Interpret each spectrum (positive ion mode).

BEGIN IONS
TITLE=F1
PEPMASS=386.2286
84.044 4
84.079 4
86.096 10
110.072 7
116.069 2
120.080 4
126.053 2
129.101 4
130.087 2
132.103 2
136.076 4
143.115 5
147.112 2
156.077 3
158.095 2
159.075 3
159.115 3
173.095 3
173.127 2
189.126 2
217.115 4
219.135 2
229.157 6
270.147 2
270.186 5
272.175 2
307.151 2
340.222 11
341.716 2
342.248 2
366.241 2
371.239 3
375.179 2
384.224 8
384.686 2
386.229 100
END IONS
Tentative composition C18H32N3O6+. This scan alone may not settle the call. Retention 125 s.
Peak formulas, by exact mass: 84.044 C4H6NO+; 86.096 C5H12N+; 110.072 C5H8N3+; 120.080 C8H10N+; 130.087 C6H12NO2+; 132.103 C6H14NO2+; 136.076 C8H10NO+; 156.077 C6H10N3O2+; 159.075 C6H11N2O3+; 219.135 C9H19N2O4+ (loss of C9H13NO2); 229.157 C11H21N2O3+ (loss of C7H11NO3); 270.147 C12H20N3O4+ (loss of C6H12O2); 272.175 C16H22N3O+ (loss of C2H10O5); 340.222 C17H30N3O4+ (loss of CH2O2); 386.229 C18H32N3O6+ (precursor)

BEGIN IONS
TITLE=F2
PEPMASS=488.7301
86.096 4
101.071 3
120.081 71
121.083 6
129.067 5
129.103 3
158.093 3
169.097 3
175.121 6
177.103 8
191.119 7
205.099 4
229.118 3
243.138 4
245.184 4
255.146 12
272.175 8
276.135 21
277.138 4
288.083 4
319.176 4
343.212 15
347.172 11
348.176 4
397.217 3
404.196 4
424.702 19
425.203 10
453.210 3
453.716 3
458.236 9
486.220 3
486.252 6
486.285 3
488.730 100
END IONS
Low-mass fragments fit 120.081 C8H10N+, 86.096 C5H12N+. No formula scored well. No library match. Retention 127 s.

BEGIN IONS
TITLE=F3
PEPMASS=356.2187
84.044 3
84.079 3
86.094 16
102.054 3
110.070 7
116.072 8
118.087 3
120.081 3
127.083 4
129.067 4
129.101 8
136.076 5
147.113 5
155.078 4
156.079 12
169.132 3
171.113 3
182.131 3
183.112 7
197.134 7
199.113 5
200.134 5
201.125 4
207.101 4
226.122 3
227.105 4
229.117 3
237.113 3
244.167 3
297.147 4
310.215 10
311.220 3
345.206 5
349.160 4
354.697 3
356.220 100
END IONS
Tentative composition C17H30N3O5+. This scan alone may not settle the call. Retention 127 s.
Peak formulas, by exact mass: 84.044 C4H6NO+; 116.072 C5H10NO2+; 118.087 C5H12NO2+; 120.081 C8H10N+; 129.067 C5H9N2O2+; 136.076 C8H10NO+; 147.113 C6H15N2O2+; 169.132 C9H17N2O+ (loss of C8H13NO4); 171.113 C8H15N2O2+ (loss of C9H15NO3); 183.112 C9H15N2O2+ (loss of C8H15NO3); 197.134 C15H17+ (loss of C2H13N3O5); 199.113 C14H15O+ (loss of C3H15N3O4); 201.125 C9H17N2O3+ (loss of C8H13NO2); 226.122 C15H16NO+ (loss of C2H14N2O4); 227.105 C10H15N2O4+ (loss of C7H15NO); 229.117 C10H17N2O4+ (loss of C7H13NO); 237.113 C13H17O4+ (loss of C4H13N3O); 244.167 C11H22N3O3+ (loss of C6H8O2); 297.147 C14H21N2O5+ (loss of C3H9N); 310.215 C16H28N3O3+ (loss of CH2O2); 356.220 C17H30N3O5+ (precursor)

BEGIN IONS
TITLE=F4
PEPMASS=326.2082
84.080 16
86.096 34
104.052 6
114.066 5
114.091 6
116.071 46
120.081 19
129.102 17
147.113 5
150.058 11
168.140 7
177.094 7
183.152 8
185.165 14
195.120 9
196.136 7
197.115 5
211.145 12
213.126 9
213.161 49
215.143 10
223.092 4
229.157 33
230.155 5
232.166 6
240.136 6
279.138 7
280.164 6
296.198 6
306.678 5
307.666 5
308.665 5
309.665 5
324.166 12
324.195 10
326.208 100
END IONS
Tentative composition C16H28N3O4+. Retention 128 s.
Peak formulas, by exact mass: 86.096 C5H12N+; 114.066 C4H8N3O+; 114.091 C6H12NO+; 116.071 C5H10NO2+; 120.081 C8H10N+; 129.102 C6H13N2O+ (loss of C10H15NO3); 147.113 C6H15N2O2+ (loss of C10H13NO2); 168.140 C10H18NO+ (loss of C6H10N2O3); 185.165 C10H21N2O+ (loss of C6H7NO3); 211.145 C11H19N2O2+ (loss of C5H9NO2); 213.161 C11H21N2O2+ (loss of C5H7NO2); 215.143 C15H19O+ (loss of CH9N3O3); 229.157 C11H21N2O3+ (loss of C5H7NO); 230.155 C15H20NO+ (loss of CH8N2O3); 232.166 C10H22N3O3+ (loss of C6H6O); 240.136 C11H18N3O3+ (loss of C5H10O); 296.198 C15H26N3O3+ (loss of CH2O); 326.208 C16H28N3O4+ (precursor)

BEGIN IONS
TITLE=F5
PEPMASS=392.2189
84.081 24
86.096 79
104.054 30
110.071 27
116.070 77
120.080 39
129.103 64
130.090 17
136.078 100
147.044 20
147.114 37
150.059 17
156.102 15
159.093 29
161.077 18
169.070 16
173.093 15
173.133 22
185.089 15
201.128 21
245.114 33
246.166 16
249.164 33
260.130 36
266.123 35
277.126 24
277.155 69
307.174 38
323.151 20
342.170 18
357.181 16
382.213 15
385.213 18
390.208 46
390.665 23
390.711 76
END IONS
Mass differences fit H2O + NH3 to 357.181. Low-mass fragments fit 173.133 C13H17+, 116.070 C5H10NO2+, 86.096 C5H12N+, 84.081 C5H10N+. No formula scored well. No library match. Retention 129 s.

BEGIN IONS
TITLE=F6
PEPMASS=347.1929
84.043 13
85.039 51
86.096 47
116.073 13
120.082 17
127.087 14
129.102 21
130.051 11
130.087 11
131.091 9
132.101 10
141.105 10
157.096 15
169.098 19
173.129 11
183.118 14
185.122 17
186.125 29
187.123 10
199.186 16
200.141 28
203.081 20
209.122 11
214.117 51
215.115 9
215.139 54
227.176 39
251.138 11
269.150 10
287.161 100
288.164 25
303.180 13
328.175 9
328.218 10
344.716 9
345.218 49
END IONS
Low-mass fragments fit 86.096 C5H12N+, 85.039 C3H5N2O+. No formula scored well. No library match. Retention 130 s.

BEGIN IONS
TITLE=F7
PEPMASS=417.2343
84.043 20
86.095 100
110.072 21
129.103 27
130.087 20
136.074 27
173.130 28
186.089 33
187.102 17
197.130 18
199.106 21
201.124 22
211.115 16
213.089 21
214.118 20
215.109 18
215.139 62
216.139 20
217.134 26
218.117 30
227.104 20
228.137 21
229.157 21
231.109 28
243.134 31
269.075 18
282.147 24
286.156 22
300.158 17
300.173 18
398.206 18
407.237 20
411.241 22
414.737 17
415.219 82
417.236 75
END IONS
Ion C18H33N4O7+, likely [M+H]+ of C18H32N4O7; structure open. This scan alone may not settle the call. Retention 130 s.
Peak formulas, by exact mass: 110.072 C5H8N3+; 129.103 C6H13N2O+; 130.087 C6H12NO2+; 173.130 C8H17N2O2+; 186.089 C7H12N3O3+; 197.130 C10H17N2O2+; 199.106 C4H15N4O5+; 201.124 C9H17N2O3+; 213.089 C9H13N2O4+; 214.118 C9H16N3O3+; 215.139 C10H19N2O3+; 216.139 C14H18NO+; 217.134 C13H17N2O+; 218.117 C13H16NO2+ (loss of C5H17N3O5); 227.104 C10H15N2O4+ (loss of C8H18N2O3); 231.109 C8H15N4O4+ (loss of C10H18O3); 243.134 C11H19N2O4+ (loss of C7H14N2O3); 286.156 C16H20N3O2+ (loss of C2H13NO5); 300.173 C17H22N3O2+ (loss of CH11NO5); 417.236 C18H33N4O7+ (precursor)

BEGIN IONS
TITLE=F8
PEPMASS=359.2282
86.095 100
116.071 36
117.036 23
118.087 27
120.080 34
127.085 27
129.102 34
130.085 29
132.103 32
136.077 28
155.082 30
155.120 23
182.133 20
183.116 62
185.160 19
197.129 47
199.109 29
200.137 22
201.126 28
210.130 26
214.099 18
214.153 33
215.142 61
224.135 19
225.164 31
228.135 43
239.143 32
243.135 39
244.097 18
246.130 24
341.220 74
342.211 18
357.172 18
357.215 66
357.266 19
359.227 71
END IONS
Ion C16H31N4O5+, likely [M+H]+ of C16H30N4O5; structure open. Retention 131 s.
Peak formulas, by exact mass: 116.071 C5H10NO2+; 118.087 C5H12NO2+; 120.080 C8H10N+; 129.102 C6H13N2O+; 132.103 C6H14NO2+; 155.082 C7H11N2O2+; 183.116 C14H15+ (loss of C2H16N4O5); 197.129 C10H17N2O2+ (loss of C6H14N2O3); 199.109 C9H15N2O3+ (loss of C7H16N2O2); 201.126 C9H17N2O3+ (loss of C7H14N2O2); 228.135 C10H18N3O3+ (loss of C6H13NO2); 243.135 C11H19N2O4+ (loss of C5H12N2O); 341.220 C16H29N4O4+ (loss of H2O); 359.227 C16H31N4O5+ (precursor)

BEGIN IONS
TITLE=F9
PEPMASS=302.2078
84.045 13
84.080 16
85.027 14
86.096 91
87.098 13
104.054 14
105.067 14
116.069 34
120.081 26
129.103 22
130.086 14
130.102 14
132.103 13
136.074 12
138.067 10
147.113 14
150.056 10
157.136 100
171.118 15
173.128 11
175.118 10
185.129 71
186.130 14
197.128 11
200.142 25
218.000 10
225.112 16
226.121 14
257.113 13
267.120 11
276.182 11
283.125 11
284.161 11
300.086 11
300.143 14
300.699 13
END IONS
Ion C14H28N3O4+, likely [M+H]+ of C14H27N3O4; structure open. Retention 131 s.
Chance of each structure for C14H27N3O4 [M+H]+: 0.06 Ala-Ile-Val, CCC(C)C(NC(=O)C(C)N)C(=O)NC(C(=O)O)C(C)C; 0.04 Ala-Leu-Val, CC(C)CC(NC(=O)C(C)N)C(=O)NC(C(=O)O)C(C)C; 0.90 other
Peak formulas, by exact mass: 84.045 C4H6NO+; 84.080 C5H10N+; 86.096 C5H12N+; 105.067 C3H9N2O2+ (loss of C11H19NO2); 120.081 C8H10N+ (loss of C6H18N2O4); 129.103 C6H13N2O+ (loss of C8H15NO3); 130.086 C6H12NO2+ (loss of C8H16N2O2); 132.103 C6H14NO2+ (loss of C8H14N2O2); 138.067 C6H8N3O+ (loss of C8H20O3); 147.113 C6H15N2O2+ (loss of C8H13NO2); 150.056 C8H8NO2+ (loss of C6H20N2O2); 171.118 C13H15+ (loss of CH13N3O4); 173.128 C8H17N2O2+ (loss of C6H11NO2); 185.129 C9H17N2O2+ (loss of C5H11NO2); 197.128 C10H17N2O2+ (loss of C4H11NO2)

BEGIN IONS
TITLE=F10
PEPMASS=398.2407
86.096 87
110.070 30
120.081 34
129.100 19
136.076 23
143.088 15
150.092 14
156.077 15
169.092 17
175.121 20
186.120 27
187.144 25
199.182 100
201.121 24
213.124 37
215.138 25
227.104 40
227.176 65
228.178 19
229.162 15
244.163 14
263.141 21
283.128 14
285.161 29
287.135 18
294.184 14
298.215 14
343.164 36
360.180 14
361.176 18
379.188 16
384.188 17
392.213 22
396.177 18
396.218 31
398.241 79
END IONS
Tentative composition C18H32N5O5+. This ion alone may not settle the call. Retention 131 s.
Peak formulas, by exact mass: 86.096 C5H12N+; 110.070 C5H8N3+; 120.081 C8H10N+; 136.076 C8H10NO+; 150.092 C9H12NO+; 156.077 C6H10N3O2+; 187.144 C9H19N2O2+; 199.182 C11H23N2O+ (loss of C7H9N3O4); 213.124 C10H17N2O3+ (loss of C8H15N3O2); 227.104 C10H15N2O4+ (loss of C8H17N3O); 227.176 C12H23N2O2+ (loss of C6H9N3O3); 263.141 C14H19N2O3+ (loss of C4H13N3O2); 285.161 C17H21N2O2+ (loss of CH11N3O3); 287.135 C11H19N4O5+ (loss of C7H13N); 398.241 C18H32N5O5+ (precursor)

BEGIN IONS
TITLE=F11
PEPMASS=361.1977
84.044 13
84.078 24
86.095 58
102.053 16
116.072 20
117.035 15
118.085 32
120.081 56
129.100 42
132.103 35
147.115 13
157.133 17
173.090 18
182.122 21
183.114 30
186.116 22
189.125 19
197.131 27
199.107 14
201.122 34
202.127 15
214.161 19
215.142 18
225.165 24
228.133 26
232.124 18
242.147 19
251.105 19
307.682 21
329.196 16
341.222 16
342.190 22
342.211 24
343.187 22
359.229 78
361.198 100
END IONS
Mass differences fit H2O to 343.187. Low-mass fragments fit 116.072 C5H10NO2+, 86.095 C5H12N+. No formula scored well. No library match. Retention 133 s.

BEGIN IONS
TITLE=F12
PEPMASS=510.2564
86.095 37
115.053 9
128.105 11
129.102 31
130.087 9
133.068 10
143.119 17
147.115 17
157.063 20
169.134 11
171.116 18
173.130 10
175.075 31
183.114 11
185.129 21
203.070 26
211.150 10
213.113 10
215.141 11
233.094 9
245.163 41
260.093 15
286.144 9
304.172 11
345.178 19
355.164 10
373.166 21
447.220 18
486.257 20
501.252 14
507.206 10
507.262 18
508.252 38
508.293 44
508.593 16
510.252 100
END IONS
No formula scored well. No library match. Retention 134 s.

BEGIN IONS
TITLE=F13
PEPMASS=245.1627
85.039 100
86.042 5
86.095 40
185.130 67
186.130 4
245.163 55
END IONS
Ion C10H21N4O3+, likely [M+H]+ of C10H20N4O3; structure open. This scan alone may not settle the call. Retention 134 s.
Peak formulas, by exact mass: 85.039 C3H5N2O+ (loss of C7H16N2O2); 86.095 C5H12N+ (loss of C5H9N3O3); 185.130 C9H17N2O2+ (loss of CH4N2O); 245.163 C10H21N4O3+ (precursor)

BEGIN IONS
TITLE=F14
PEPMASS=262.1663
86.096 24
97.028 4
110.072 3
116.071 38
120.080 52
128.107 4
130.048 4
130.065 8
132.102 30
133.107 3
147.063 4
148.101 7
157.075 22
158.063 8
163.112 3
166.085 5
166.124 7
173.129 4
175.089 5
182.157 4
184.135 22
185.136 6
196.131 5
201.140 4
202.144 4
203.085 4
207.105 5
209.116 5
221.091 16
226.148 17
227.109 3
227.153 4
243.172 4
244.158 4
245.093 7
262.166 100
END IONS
Tentative composition C12H24NO5+. This scan alone may not settle the call. Retention 134 s.
Peak formulas, by exact mass: 86.096 C5H12N+ (loss of C7H12O5); 97.028 C5H5O2+ (loss of C7H19NO3); 116.071 C5H10NO2+ (loss of C7H14O3); 120.080 C8H10N+ (loss of C4H14O5); 128.107 C7H14NO+ (loss of C5H10O4); 130.065 C9H8N+ (loss of C3H16O5); 132.102 C6H14NO2+ (loss of C6H10O3); 163.112 C11H15O+ (loss of CH9NO4); 166.124 C10H16NO+ (loss of C2H8O4); 184.135 C10H18NO2+ (loss of C2H6O3); 202.144 C10H20NO3+ (loss of C2H4O2); 209.116 C12H17O3+ (loss of 2 H2O + NH3); 262.166 C12H24NO5+ (precursor)

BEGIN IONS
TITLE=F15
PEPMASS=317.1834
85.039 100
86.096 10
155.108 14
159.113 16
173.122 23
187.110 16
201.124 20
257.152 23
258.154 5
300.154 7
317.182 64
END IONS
Tentative composition C13H25N4O5+. The call may need more than this one scan. Retention 135 s.
Chance of each structure for C13H24N4O5 [M+H]+: 0.35 Gln-Ala-Val, CC(NC(=O)C(N)CCC(N)=O)C(=O)NC(C(=O)O)C(C)C; 0.65 other
Peak formulas, by exact mass: 85.039 C3H5N2O+; 86.096 C5H12N+; 155.108 C9H15O2+ (loss of C4H10N4O3); 159.113 C7H15N2O2+ (loss of C6H10N2O3); 201.124 C9H17N2O3+ (loss of C4H8N2O2); 257.152 C12H21N2O4+ (loss of CH4N2O); 300.154 C13H22N3O5+ (loss of NH3); 317.182 C13H25N4O5+ (precursor)

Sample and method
Sample origin: Mus musculus
Mass spectrometer: maXis
Antibiotics: none
Genotype: Cd8a knockout
Material: feces
Method: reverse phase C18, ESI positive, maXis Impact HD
Extract: ethanol-water (9:1)
Treatment: high-fat diet
Time: 6 months
Health: NASH, obesity, CD8KO
Strain: C57Bl/6
Study: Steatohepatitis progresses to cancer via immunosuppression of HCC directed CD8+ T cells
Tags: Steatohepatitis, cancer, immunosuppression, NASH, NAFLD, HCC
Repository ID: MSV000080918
